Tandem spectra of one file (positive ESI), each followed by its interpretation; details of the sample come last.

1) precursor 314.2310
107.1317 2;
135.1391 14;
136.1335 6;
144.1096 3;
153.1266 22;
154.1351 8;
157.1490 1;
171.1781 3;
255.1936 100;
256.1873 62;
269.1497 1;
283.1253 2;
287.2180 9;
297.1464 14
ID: Best ion formula, uncertain: C17H32NO4+. A better scan would help confirm this. Confidence 0.64. Eluted at 645 s.
Fragment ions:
- m/z 153.1266 C10H17O+
- m/z 255.1936 C15H27O3+ (loss of C2H5NO)

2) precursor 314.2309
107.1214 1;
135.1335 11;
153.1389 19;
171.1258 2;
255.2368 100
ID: Best ion formula, uncertain: C17H32NO4+. A better scan would help confirm this. Some main peaks are unassigned, so the spectrum may be mixed. Eluted at 645 s.

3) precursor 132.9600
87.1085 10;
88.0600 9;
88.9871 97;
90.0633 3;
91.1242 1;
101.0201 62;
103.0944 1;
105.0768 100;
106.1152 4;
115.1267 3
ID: Likely inorganic or metal-containing ion. A better scan would help confirm this. Confidence 0.78. Eluted at 646 s.

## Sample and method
Species: Homo sapiens
MS platform: LTQ Orbitrap Velos (Thermo Scientific)
Preparation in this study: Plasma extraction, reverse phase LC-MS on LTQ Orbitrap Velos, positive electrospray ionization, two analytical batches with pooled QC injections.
Sample metadata: material: maternal plasma
Study: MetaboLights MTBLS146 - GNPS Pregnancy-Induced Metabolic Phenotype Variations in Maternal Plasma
